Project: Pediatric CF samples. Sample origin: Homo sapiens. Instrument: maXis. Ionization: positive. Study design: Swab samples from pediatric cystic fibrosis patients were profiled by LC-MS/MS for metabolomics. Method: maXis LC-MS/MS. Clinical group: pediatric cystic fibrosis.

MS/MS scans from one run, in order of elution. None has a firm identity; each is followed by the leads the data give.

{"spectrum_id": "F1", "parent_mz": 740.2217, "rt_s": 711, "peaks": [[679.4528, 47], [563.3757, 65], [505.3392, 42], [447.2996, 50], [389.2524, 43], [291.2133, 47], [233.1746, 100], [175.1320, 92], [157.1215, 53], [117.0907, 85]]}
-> Small ions: 117.0907 C6H13O2+.

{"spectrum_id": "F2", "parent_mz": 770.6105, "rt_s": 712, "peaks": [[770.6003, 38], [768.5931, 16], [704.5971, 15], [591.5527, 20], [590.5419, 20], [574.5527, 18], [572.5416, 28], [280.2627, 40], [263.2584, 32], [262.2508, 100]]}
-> Ion C44H84NO9+, likely [M+H]+ of C44H83NO9; structure open. Class: Sphingolipids.
Peak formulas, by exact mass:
262.2508 C18H32N+
280.2627 C18H34NO+
574.5527 C38H72NO2+ (C6H12O7 lost)
590.5419 C42H70O+•

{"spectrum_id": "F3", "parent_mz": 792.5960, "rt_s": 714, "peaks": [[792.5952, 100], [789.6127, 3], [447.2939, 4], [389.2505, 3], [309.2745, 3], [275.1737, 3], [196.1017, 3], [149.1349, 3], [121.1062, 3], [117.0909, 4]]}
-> Tentatively the lipid HexCer 38:2;O3 (C44H83NO9, [M+Na]+). This ion alone may not settle the call.
Peak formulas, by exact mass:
117.0909 C6H13O2+
309.2745 C18H38NaO2+
792.5952 C44H83NNaO9+ (precursor)

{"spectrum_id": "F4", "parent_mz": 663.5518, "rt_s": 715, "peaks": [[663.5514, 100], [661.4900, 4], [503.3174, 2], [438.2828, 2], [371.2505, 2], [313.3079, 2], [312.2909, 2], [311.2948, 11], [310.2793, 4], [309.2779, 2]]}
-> Tentative composition C41H75O6+. A better scan would help confirm this.

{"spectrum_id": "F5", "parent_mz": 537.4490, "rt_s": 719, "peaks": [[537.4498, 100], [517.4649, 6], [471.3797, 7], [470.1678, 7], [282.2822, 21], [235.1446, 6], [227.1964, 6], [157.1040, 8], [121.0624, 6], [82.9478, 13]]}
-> Tentative composition C31H62NaO5+. This ion alone may not settle the call.

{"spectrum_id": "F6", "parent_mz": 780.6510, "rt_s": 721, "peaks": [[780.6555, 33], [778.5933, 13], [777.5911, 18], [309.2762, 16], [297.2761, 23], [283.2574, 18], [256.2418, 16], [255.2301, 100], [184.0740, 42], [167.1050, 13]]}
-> Unknown.

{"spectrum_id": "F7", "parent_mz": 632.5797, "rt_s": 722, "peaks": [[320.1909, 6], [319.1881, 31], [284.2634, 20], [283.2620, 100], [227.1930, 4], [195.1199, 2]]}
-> Tentatively CCCCCCCCCCCCCCCC(=O)OCCOCCOCCOCCOCCCCCCCCCCCCC or a related isomer (C37H74O6, [M+NH4]+).
Structure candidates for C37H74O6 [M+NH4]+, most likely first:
CCCCCCCCCCCCCCCC(=O)OCCOCCOCCOCCOCCCCCCCCCCCCC: 39%
other: 61%
Peak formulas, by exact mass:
283.2620 C18H35O2+

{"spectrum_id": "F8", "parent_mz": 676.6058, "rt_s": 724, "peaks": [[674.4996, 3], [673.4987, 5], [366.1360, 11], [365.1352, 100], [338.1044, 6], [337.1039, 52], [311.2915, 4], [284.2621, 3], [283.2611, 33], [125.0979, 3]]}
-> Tentative composition C39H82NO7+.
